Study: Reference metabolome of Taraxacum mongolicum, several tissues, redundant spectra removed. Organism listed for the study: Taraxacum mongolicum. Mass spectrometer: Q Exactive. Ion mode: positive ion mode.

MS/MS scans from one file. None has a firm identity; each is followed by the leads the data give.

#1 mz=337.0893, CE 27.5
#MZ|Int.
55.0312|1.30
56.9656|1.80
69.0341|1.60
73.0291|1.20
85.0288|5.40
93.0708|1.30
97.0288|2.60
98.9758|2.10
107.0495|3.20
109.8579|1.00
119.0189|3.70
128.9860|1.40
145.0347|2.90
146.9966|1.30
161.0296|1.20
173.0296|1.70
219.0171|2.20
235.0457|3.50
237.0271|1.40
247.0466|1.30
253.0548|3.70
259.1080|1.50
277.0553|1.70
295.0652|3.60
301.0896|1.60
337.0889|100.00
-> Fragments with one fitting formula: 107.0495 C7H7O+, 97.0288 C5H5O2+, 85.0288 C4H5O2+, 73.0291 C3H5O2+, 69.0341 C4H5O+. No formula scored well. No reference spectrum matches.

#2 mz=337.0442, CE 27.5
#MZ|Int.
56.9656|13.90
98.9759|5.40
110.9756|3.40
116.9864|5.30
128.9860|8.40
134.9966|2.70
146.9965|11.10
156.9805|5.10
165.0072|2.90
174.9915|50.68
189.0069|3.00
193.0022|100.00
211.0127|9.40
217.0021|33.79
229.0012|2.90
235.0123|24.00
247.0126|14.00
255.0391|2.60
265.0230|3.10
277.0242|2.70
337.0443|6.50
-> Likely metal adduct ion.

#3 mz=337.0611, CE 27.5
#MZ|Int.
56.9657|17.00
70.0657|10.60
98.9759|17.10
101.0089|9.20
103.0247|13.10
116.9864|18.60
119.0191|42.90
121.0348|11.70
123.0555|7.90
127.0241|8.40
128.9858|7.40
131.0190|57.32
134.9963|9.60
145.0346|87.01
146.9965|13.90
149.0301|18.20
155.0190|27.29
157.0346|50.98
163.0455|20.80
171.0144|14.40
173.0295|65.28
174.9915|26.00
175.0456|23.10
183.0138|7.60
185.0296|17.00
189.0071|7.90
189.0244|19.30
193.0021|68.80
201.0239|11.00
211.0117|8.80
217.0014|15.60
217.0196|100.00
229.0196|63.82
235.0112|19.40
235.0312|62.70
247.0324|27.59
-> Fragments with one fitting formula: 123.0555 C6H7N2O+, 70.0657 C4H8N+. No formula scored well. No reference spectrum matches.

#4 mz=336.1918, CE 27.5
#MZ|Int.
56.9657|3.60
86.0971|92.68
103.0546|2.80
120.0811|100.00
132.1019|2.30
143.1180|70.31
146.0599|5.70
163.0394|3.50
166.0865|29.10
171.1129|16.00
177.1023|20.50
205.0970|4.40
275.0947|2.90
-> [M+H]+ of C17H25N3O4; a weak lead is Gly-Leu-Phe, CC(C)CC(NC(=O)CN)C(=O)NC(Cc1ccccc1)C(=O)O or something close to it.
Structure candidates for C17H25N3O4 [M+H]+, most likely first: Gly-Leu-Phe, CC(C)CC(NC(=O)CN)C(=O)NC(Cc1ccccc1)C(=O)O 0.29; Gly-Phe-Leu, CC(C)CC(NC(=O)C(Cc1ccccc1)NC(=O)CN)C(=O)O 0.05; Gly-Phe-Ile, CCC(C)C(NC(=O)C(Cc1ccccc1)NC(=O)CN)C(=O)O 0.05; Gly-Ile-Phe, CCC(C)C(NC(=O)CN)C(=O)NC(Cc1ccccc1)C(=O)O 0.05; none of these 0.56

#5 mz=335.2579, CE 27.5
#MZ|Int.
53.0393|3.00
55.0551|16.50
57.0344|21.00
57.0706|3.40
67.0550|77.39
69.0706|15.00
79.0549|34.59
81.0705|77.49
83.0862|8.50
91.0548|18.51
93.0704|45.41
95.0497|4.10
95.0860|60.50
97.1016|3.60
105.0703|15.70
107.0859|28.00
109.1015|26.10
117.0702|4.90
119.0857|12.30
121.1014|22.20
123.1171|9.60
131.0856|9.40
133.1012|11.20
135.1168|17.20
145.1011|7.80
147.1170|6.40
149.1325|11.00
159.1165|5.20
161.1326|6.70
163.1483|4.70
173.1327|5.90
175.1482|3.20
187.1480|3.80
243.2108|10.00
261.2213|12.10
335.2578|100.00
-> A weak lead: MG 18:3, C21H36O4, [M+H-H2O]+.

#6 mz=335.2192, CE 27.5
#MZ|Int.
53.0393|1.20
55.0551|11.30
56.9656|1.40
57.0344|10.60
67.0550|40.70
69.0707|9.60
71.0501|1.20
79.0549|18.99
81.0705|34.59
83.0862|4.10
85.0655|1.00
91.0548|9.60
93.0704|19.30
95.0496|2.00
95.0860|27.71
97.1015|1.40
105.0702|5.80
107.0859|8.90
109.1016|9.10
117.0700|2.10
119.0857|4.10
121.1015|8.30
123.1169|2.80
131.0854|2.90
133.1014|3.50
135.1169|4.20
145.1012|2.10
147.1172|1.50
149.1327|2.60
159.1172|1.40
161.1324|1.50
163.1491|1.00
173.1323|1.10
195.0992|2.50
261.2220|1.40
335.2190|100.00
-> Likely formula C18H32O4 ([M+Na]+, ion C18H32NaO4+).

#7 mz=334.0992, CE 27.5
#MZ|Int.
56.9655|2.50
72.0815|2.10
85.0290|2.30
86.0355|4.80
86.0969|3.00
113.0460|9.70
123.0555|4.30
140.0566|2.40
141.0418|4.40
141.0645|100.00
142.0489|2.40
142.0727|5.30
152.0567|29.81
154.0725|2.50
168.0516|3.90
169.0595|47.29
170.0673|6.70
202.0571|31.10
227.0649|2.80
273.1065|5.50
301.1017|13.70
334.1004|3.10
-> Losses from the precursor: C5H8O4 to 202.0571. No formula scored well. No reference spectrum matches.

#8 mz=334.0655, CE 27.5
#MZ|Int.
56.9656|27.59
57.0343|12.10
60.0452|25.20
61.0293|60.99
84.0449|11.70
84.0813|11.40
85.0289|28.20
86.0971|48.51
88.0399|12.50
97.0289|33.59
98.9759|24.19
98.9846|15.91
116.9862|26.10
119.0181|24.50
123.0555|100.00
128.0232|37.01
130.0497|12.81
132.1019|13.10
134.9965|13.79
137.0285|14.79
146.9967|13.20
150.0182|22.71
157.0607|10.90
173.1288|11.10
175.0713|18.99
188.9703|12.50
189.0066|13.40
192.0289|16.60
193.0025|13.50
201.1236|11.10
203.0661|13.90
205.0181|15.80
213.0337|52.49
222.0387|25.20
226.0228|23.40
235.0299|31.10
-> Fragments with one fitting formula: 132.1019 C6H14NO2+, 123.0555 C6H7N2O+, 97.0289 C5H5O2+, 86.0971 C5H12N+, 85.0289 C4H5O2+. Often a marker: 86.0971 (leucine or isoleucine immonium); isomers are possible. No formula scored well. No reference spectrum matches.

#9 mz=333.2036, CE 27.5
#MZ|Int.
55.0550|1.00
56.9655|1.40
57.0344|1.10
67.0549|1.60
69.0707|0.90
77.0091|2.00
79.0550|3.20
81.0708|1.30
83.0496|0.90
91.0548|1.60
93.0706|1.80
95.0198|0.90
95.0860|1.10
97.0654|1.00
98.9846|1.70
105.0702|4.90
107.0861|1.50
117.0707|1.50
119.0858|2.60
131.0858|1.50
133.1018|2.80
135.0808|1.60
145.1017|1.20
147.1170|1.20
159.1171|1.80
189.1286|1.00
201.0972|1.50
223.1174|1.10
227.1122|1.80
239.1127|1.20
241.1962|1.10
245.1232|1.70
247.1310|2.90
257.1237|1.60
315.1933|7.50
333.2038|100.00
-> Losses from the precursor: H2O to 315.1933. Likely formula C18H30O4 ([M+Na]+, ion C18H30NaO4+).

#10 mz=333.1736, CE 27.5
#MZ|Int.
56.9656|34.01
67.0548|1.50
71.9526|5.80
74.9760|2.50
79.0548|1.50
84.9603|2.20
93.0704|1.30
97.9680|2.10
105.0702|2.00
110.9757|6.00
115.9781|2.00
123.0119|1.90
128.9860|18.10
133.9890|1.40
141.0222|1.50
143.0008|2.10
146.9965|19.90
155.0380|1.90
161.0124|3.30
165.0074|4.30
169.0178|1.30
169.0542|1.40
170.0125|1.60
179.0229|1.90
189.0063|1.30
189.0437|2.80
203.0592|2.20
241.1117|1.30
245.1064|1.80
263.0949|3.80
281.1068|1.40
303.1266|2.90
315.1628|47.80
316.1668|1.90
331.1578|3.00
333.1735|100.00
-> Likely calcium adduct ion: CaC18H29O3+.

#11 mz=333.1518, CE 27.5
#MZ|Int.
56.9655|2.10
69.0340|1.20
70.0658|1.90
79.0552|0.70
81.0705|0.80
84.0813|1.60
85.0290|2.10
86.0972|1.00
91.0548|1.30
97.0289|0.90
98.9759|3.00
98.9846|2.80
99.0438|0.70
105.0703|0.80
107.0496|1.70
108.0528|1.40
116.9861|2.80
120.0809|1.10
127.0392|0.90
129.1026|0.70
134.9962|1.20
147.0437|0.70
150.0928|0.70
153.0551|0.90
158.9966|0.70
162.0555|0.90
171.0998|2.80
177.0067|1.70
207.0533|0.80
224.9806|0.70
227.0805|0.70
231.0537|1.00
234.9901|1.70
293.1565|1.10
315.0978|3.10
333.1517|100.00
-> Losses from the precursor: C6H10O5 to 171.0998. Fragments with one fitting formula: 107.0496 C7H7O+, 91.0548 C7H7+, 85.0290 C4H5O2+, 84.0813 C5H10N+, 69.0340 C4H5O+. Often a marker: 91.0548 (benzyl or tropylium), 84.0813 (lysine or pipecolate immonium); isomers are possible. No formula scored well. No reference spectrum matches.

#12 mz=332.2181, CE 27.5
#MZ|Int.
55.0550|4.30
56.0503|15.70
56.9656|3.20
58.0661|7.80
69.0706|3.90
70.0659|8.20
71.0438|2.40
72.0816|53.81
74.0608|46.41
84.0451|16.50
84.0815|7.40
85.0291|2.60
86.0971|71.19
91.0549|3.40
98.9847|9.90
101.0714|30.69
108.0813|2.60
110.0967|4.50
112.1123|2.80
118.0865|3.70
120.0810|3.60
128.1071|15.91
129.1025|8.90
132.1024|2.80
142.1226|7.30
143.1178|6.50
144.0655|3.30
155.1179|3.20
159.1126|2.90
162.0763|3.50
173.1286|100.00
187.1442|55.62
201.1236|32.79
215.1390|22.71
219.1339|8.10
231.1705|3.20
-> Likely formula C15H29N3O5 ([M+H]+, ion C15H30N3O5+).
Structure candidates for C15H29N3O5 [M+H]+, most likely first: Thr-Val-Leu, CC(C)CC(NC(=O)C(NC(=O)C(N)C(C)O)C(C)C)C(=O)O 0.20; Thr-Val-Ile, CCC(C)C(NC(=O)C(NC(=O)C(N)C(C)O)C(C)C)C(=O)O 0.14; none of these 0.66

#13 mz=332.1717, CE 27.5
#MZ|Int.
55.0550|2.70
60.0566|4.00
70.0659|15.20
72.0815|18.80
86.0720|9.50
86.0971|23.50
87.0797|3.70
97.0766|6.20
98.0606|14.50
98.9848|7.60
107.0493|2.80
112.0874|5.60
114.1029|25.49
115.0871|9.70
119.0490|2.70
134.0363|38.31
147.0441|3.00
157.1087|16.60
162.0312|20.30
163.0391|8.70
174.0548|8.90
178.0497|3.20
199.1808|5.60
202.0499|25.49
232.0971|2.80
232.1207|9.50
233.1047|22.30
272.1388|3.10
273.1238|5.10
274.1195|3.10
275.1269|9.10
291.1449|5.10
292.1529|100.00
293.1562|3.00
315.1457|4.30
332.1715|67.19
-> Likely formula C16H21N5O3 ([M+H]+, ion C16H22N5O3+).
Structure candidates for C16H21N5O3 [M+H]+, most likely first: Arg-7-Amino-4-Methylcoumarin, Cc1cc(=O)oc2cc(NC(=O)C(N)CCCN=C(N)N)ccc12 0.43; none of these 0.57

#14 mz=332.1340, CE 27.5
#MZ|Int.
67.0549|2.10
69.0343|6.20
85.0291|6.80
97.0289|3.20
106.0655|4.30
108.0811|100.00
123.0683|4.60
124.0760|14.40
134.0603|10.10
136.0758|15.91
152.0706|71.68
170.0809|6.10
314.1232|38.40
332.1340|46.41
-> Losses from the precursor: H2O to 314.1232, C6H12O6 to 152.0706. [M+H]+ of C14H21NO8; a weak lead is Pyridoxine + O-Hex, Cc1ncc(COC2OC(CO)C(O)C(O)C2O)c(CO)c1O or something close to it.
Structure candidates for C14H21NO8 [M+H]+, most likely first: Pyridoxine + O-Hex, Cc1ncc(COC2OC(CO)C(O)C(O)C2O)c(CO)c1O 0.24; Cc1ncc(COCC2OC(O)C(O)C(O)C2O)c(CO)c1O 0.06; Cc1ncc(COC2(CO)OC(CO)C(O)C2O)c(CO)c1O 0.04; none of these 0.66

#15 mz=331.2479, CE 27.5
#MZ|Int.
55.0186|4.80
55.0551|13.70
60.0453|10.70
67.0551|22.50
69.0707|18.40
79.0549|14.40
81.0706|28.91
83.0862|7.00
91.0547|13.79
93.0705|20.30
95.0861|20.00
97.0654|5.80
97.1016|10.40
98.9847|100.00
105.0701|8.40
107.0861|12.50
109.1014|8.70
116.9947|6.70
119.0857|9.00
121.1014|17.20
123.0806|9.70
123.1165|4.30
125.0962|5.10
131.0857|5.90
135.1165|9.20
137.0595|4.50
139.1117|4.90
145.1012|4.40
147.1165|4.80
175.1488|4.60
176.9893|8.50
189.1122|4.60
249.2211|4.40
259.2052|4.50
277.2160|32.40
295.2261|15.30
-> Losses from the precursor: 3 H2O to 277.2160. Likely formula C18H34O5 ([M+H]+, ion C18H35O5+).

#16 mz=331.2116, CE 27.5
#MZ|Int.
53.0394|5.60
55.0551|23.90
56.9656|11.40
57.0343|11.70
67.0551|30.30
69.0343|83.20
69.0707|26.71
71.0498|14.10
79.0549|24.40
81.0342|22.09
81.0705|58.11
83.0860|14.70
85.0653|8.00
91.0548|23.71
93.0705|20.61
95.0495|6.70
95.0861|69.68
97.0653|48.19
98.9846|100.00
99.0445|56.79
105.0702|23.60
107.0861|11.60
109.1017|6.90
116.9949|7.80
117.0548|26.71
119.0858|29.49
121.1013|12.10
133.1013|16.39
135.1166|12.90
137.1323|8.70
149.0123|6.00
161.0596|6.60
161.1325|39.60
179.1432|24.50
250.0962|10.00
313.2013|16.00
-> Losses from the precursor: H2O to 313.2013. Best ion formula, uncertain: C17H31O6+.
